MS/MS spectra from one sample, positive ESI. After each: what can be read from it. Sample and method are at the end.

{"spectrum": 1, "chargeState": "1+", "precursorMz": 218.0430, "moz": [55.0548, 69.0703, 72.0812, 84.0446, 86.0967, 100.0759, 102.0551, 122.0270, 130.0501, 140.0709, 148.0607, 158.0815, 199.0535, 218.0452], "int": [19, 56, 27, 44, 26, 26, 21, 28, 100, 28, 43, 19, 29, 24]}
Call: Low-mass fragments fit 130.0501 C5H8NO3+, 84.0446 C4H6NO+, 55.0548 C4H7+. Possible markers: 84.0446 (glutamate or glutamine fragment). Retention 46 s.

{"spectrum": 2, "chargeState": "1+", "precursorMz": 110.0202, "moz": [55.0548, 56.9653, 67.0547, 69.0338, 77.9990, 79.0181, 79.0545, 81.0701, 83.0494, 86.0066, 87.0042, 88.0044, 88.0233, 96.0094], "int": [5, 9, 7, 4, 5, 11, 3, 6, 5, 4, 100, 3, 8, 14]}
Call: No confident match or formula. Retention 47 s.

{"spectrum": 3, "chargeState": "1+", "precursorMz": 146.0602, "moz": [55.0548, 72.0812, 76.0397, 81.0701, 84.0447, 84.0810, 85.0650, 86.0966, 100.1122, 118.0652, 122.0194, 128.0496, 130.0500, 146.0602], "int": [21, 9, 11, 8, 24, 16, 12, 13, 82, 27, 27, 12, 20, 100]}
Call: Tentative composition C9H8NO+. Retention 47 s.

{"spectrum": 4, "chargeState": "1+", "precursorMz": 255.1342, "moz": [80.0498, 84.0446, 84.0810, 105.0336, 109.0286, 112.0507, 130.0501, 134.0966, 148.1123, 158.0967, 175.1232, 177.0548, 209.0964, 255.1343], "int": [9, 18, 18, 58, 22, 24, 44, 9, 84, 15, 100, 9, 86, 11], "assignment": ["C5H6N+", "C4H6NO+", "C5H10N+", "C7H5O+", "C6H5O2+", "", "C5H8NO3+", "C9H12N+", "C10H14N+", "C11H12N+ (loss of CH7NO4)", "C11H15N2+ (loss of CH4O4)", "C10H9O3+ (loss of C2H10N2O)", "", "C12H19N2O4+ precursor"]}
Call: Likely formula C12H18N2O4 ([M+H]+, ion C12H19N2O4+). Retention 49 s.
Possible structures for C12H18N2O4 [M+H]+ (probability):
- pyrraline, NC(CCCCn1c(C=O)ccc1CO)C(=O)O (24%)
- none of these (76%)

{"spectrum": 5, "chargeState": "1+", "precursorMz": 197.0588, "moz": [111.0442, 112.0395, 120.0446, 121.0286, 121.0475, 122.0318, 137.0600, 140.0344, 150.0076, 151.0504, 151.0755, 151.0869], "int": [1, 2, 7, 100, 16, 17, 1, 10, 3, 6, 1, 1], "assignment": ["", "", "", "C7H5O2+ (loss of C6H4)", "", "", "", "", "", "", "", ""]}
Call: Tentative composition C13H9O2+. Possibly formed in the source. Retention 49 s.

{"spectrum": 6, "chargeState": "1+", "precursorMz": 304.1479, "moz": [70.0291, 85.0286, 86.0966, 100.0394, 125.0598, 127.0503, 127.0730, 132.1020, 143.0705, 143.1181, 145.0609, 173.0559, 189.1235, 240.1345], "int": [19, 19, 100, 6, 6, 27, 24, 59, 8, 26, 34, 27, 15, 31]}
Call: Low-mass fragments fit 143.1181 C7H15N2O+, 132.1020 C6H14NO2+, 100.0394 C4H6NO2+, 86.0966 C5H12N+, 85.0286 C4H5O2+, 70.0291 C3H4NO+. Possible markers: 86.0966 (leucine or isoleucine immonium). Retention 52 s.

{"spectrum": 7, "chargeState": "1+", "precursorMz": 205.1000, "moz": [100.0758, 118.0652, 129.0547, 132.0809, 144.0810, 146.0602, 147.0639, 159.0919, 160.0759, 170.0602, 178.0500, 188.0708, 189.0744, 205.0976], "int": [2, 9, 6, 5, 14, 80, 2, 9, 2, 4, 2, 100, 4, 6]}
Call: Unassigned. Retention 52 s.

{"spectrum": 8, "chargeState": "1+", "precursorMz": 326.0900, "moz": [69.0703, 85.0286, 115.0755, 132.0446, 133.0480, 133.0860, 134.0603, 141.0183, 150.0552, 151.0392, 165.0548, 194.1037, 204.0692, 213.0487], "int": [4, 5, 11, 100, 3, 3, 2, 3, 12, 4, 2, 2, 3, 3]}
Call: Formula candidates: C13H17N3O5P+ 0.62; C11H20NO8S+ 0.14. The first would be C13H16N3O5P as [M+H]+. If C13H17N3O5P+: fragments: 150.0552 C8H8NO2+, 132.0446 C8H6NO+, 115.0755 C6H11O2+, 85.0286 C4H5O2+, 69.0703 C5H9+. Retention 52 s.

{"spectrum": 9, "chargeState": "1+", "precursorMz": 175.1230, "moz": [69.0704, 71.0495, 83.0859, 97.0651, 100.0759, 101.0058, 115.0755, 130.0653, 146.0603, 148.1123, 156.0116, 157.0154, 158.0966, 175.1235], "int": [6, 6, 9, 8, 12, 37, 10, 100, 6, 18, 16, 6, 6, 48], "assignment": ["C5H9+", "", "C6H11+ (loss of C5H4N2)", "", "", "", "", "C9H8N+ (loss of C2H7N)", "", "C10H14N+ (loss of HCN)", "", "", "C11H12N+ (loss of NH3)", "C11H15N2+ precursor"]}
Call: Likely formula C11H14N2 ([M+H]+, ion C11H15N2+). A better scan would help confirm this. Retention 52 s.
Possible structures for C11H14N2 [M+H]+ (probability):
- CC(N)Cc1c[nH]c2ccccc12 (15%)
- 2,3,6,7,8,9-hexahydro-1H-pyrrolo[3,4-f]quinoline, c1cc2c(c3c1CNC3)CCCN2 (5%)
- none of these (80%)

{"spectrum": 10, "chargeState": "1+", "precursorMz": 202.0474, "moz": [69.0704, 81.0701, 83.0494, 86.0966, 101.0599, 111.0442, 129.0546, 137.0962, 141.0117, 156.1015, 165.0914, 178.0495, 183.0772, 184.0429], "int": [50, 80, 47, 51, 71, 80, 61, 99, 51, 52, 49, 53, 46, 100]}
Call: Low-mass fragments fit 111.0442 C6H7O2+, 83.0494 C5H7O+. Retention 52 s.

{"spectrum": 11, "chargeState": "1+", "precursorMz": 192.0682, "moz": [75.0267, 104.0532, 126.0552, 128.1071, 132.0446, 133.0649, 137.0600, 144.0657, 146.0602, 146.0962, 150.0077, 168.0182, 174.0570, 192.0658], "int": [100, 7, 9, 12, 10, 8, 9, 20, 54, 11, 16, 7, 13, 9], "assignment": ["C3H7S+", "C4H10NS+ (loss of C3H4O3)", "C6H8NO2+ (loss of CH6OS)", "C7H14NO+ (loss of O2S)", "", "", "", "C6H10NO3+ (loss of CH4S)", "", "", "", "", "", ""]}
Call: Tentatively N-acetyl-dl-methionine, CSCCC(NC(C)=O)C(=O)O (C7H13NO3S, [M+H]+). A better scan would help confirm this. Retention 53 s.
Possible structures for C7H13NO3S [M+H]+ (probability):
- N-acetyl-dl-methionine, CSCCC(NC(C)=O)C(=O)O (51%)
- none of these (49%)

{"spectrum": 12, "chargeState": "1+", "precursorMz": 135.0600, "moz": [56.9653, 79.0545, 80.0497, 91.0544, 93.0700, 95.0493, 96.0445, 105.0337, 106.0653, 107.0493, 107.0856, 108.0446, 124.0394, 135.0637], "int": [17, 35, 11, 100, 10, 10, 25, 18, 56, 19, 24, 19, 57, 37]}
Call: Not annotated. Retention 53 s.

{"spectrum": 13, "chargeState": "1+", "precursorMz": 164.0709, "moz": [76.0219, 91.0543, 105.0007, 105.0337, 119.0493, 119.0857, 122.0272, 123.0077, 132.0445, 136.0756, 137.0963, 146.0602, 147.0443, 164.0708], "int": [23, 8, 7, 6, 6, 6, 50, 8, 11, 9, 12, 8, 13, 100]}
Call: Ion formula C9H10NO2+; adduct and structure open. Retention 54 s.

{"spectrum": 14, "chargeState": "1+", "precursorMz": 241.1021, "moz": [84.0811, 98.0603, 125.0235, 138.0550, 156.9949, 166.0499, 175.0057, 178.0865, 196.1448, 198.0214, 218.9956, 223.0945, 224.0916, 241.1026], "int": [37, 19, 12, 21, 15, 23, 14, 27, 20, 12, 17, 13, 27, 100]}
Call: Low-mass fragments fit 98.0603 C5H8NO+, 84.0811 C5H10N+. Possible markers: 84.0811 (lysine or pipecolate immonium). Retention 54 s.

{"spectrum": 15, "chargeState": "1+", "precursorMz": 367.1500, "moz": [120.0810, 130.0651, 144.0813, 146.0605, 156.0811, 188.0707, 191.0320, 199.0215, 229.0975, 235.1075, 258.1124, 276.1231, 332.1126, 349.1401], "int": [86, 28, 29, 30, 28, 82, 21, 50, 87, 100, 20, 21, 32, 33], "assignment": ["C8H10N+", "C9H8N+", "C10H10N+", "C9H8NO+", "C11H10N+", "C11H10NO2+", "", "", "C13H13N2O2+", "C12H15N2O3+", "C15H16NO3+", "C15H18NO4+ (loss of C2H5NO3)", "C17H18NO6+ (loss of H2O + NH3)", "C17H21N2O6+ (loss of H2O)"]}
Call: [M+H]+ of C17H22N2O7; a weak lead is 1-beta-D-Glucopyranosyl-L-tryptophan, NC(Cc1cn(C2OC(CO)C(O)C(O)C2O)c2ccccc12)C(=O)O or something close to it. Retention 55 s.
Possible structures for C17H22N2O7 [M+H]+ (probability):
- 1-beta-D-Glucopyranosyl-L-tryptophan, NC(Cc1cn(C2OC(CO)C(O)C(O)C2O)c2ccccc12)C(=O)O (26%)
- Tryptophan 2-C-mannoside, NC(Cc1c(C2OC(CO)C(O)C(O)C2O)[nH]c2ccccc12)C(=O)O (5%)
- none of these (69%)

{"spectrum": 16, "chargeState": "1+", "precursorMz": 307.1639, "moz": [58.0657, 60.0449, 84.0810, 86.0966, 98.0602, 104.0530, 132.0445, 132.1021, 146.0637, 147.0764, 174.0584, 175.0729, 261.1599, 307.1643], "int": [4, 5, 11, 14, 9, 15, 15, 8, 12, 7, 5, 5, 23, 100], "assignment": ["C3H8N+", "C2H6NO+", "C5H10N+", "C5H12N+", "C5H8NO+", "", "C8H6NO+", "C6H14NO2+", "", "C5H11N2O3+", "", "", "C15H21N2O2+ (loss of CH2O2)", "C16H23N2O4+ precursor"]}
Call: Tentative composition C16H23N2O4+. A better scan would help confirm this. Retention 55 s.

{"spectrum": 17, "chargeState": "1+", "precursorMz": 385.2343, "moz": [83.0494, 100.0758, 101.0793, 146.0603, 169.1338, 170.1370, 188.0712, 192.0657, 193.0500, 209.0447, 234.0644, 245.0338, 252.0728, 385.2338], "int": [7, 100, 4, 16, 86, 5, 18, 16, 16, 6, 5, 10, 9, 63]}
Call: Formula candidates: C19H33N2O6+ 0.83. The first would be C19H32N2O6 as [M+H]+. If C19H33N2O6+: fragments: 209.0447 C10H9O5+, 193.0500 C10H9O4+, 192.0657 C10H10NO3+, 188.0712 C11H10NO2+, 169.1338 C9H17N2O+, 146.0603 C9H8NO+, 100.0758 C5H10NO+, 83.0494 C5H7O+. Retention 55 s.

{"spectrum": 18, "chargeState": "1+", "precursorMz": 185.1291, "moz": [83.0858, 84.9599, 93.0701, 98.0602, 100.0758, 107.0856, 113.0598, 121.1013, 125.1075, 126.0915, 127.0951, 143.1180, 153.0548, 185.1288], "int": [2, 3, 2, 7, 7, 2, 2, 2, 26, 100, 2, 14, 2, 19], "assignment": ["", "", "", "C5H8NO+ (loss of C4H9NO)", "C5H10NO+ (loss of C4H7NO)", "", "", "", "C7H13N2+ (loss of C2H4O2)", "C7H12NO+ (loss of C2H5NO)", "", "C7H15N2O+ (loss of C2H2O)", "", "C9H17N2O2+ precursor"]}
Call: Likely formula C9H16N2O2 ([M+H]+, ion C9H17N2O2+). Retention 58 s.
Possible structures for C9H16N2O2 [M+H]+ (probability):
- N-[3-(2-oxopyrrolidin-1-yl)propyl]acetamide, CC(=O)NCCCN1CCCC1=O (26%)
- none of these (74%)

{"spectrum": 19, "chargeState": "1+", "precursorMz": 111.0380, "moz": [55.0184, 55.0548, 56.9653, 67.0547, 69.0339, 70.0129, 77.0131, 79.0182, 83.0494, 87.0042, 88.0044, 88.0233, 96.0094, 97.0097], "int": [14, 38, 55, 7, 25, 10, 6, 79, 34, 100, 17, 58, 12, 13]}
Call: No annotation. Retention 58 s.

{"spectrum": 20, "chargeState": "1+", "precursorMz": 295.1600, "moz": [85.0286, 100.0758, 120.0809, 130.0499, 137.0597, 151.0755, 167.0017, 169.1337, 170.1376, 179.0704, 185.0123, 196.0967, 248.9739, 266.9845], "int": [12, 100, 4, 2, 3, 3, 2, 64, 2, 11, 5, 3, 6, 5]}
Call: Low-mass fragments fit 100.0758 C5H10NO+, 85.0286 C4H5O2+. Formula candidates: C10H23N4O6+ 0.16. Retention 59 s.

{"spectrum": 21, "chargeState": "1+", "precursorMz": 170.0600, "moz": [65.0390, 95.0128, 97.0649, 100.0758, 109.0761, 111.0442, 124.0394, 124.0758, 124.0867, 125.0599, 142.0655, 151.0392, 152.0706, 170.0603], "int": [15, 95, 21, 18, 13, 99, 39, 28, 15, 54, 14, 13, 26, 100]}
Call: Tentative composition C11H8NO+. Possibly formed in the source. Much of the strong signal is not assigned to this ion. Retention 59 s.

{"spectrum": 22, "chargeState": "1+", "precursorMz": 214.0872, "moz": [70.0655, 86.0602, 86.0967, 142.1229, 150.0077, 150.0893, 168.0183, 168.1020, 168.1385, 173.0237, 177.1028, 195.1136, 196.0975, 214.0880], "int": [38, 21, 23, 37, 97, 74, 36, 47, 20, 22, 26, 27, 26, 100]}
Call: Tentative composition C8H17NNaO2S+. Another ion of the same compound would help confirm this. Retention 59 s.

{"spectrum": 23, "chargeState": "1+", "precursorMz": 197.0555, "moz": [84.0810, 112.0395, 121.0286, 122.0319, 134.0966, 137.0600, 140.0344, 150.0076, 151.0504, 151.0867, 168.0182, 179.0455, 179.0823, 197.0553], "int": [3, 23, 78, 12, 10, 3, 100, 10, 59, 6, 4, 4, 3, 10], "assignment": ["", "C5H6NO2+ (loss of C3H3NO2)", "C7H5O2+ (loss of CH4N2O2)", "", "", "", "C6H6NO3+ (loss of C2H3NO)", "", "C7H7N2O2+ (loss of CH2O2)", "", "", "C8H7N2O3+ (loss of H2O)", "", "C8H9N2O4+ precursor"]}
Call: Tentatively 2-[(3-hydroxypyridine-2-carbonyl)amino]acetic acid, O=C(O)CNC(=O)c1ncccc1O (C8H8N2O4, [M+H]+). Retention 60 s.
Possible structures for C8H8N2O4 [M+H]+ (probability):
- 2-[(3-hydroxypyridine-2-carbonyl)amino]acetic acid, O=C(O)CNC(=O)c1ncccc1O (58%)
- none of these (42%)

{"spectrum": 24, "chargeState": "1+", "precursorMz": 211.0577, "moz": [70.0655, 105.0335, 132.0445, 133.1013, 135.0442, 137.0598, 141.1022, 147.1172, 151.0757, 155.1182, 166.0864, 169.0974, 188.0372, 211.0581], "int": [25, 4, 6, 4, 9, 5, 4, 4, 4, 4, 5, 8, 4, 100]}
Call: No confident match or formula. Retention 61 s.

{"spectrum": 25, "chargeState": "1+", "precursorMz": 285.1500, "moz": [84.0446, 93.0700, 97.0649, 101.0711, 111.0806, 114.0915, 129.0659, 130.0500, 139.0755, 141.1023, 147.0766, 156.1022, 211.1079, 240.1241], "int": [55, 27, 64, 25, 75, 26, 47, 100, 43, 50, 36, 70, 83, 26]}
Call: Low-mass fragments fit 111.0806 C7H11O+, 97.0649 C6H9O+, 93.0700 C7H9+, 84.0446 C4H6NO+. Possible markers: 84.0446 (glutamate or glutamine fragment). Retention 61 s.

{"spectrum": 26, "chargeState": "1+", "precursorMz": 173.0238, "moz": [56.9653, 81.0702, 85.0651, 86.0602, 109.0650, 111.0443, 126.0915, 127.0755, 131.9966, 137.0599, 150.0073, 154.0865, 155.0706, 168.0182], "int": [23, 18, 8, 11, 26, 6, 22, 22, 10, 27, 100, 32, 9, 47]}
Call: Tentative composition C10H5O3+. Possibly formed in the source. Much of the strong signal is not assigned to this ion. Retention 61 s.

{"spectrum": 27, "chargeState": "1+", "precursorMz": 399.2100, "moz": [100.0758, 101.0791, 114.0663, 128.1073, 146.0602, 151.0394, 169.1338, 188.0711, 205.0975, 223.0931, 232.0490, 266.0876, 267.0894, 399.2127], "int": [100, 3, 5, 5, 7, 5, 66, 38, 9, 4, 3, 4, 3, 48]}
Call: Low-mass fragments fit 169.1338 C9H17N2O+, 100.0758 C5H10NO+. Retention 62 s.

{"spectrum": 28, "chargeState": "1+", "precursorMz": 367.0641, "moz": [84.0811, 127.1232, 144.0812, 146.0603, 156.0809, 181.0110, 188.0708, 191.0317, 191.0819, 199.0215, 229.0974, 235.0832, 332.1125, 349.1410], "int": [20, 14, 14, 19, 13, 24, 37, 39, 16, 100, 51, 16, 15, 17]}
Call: Precursor loses C6H8O6 to 191.0317. Low-mass fragments fit 156.0809 C11H10N+, 144.0812 C10H10N+, 127.1232 C7H15N2+, 84.0811 C5H10N+. Possible markers: 84.0811 (lysine or pipecolate immonium). Retention 63 s.

{"spectrum": 29, "chargeState": "1+", "precursorMz": 164.0383, "moz": [76.0219, 91.0543, 105.0006, 118.0652, 119.0857, 122.0271, 132.0446, 132.0809, 136.0757, 137.0963, 146.0604, 147.0443, 147.0806, 164.0344], "int": [45, 20, 14, 11, 9, 100, 13, 22, 10, 9, 8, 18, 9, 12], "assignment": ["C2H6NS+ (loss of C3H4O3)", "", "C3H5O2S+ (loss of C2H5NO)", "", "", "C3H8NO2S+ (loss of C2H2O)", "", "", "", "", "", "", "", ""]}
Call: [M+H]+ of C5H9NO3S; a weak lead is N-acetyl-l-cysteine, CC(=O)NC(CS)C(=O)O or something close to it. Class: Carboxylic acids and derivatives. Retention 64 s.
Possible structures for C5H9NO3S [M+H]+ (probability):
- N-acetyl-l-cysteine, CC(=O)NC(CS)C(=O)O (41%)
- none of these (59%)

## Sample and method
Species: Homo sapiens
Instrument: Q Exactive
Preparation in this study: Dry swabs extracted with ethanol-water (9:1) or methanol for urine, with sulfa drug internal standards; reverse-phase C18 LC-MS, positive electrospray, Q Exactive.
Sample: method: C18 positive ESI, Q Exactive; material: urine; extract: methanol; clinical group: healthy
Title: Amerindians UrbanizationGradient
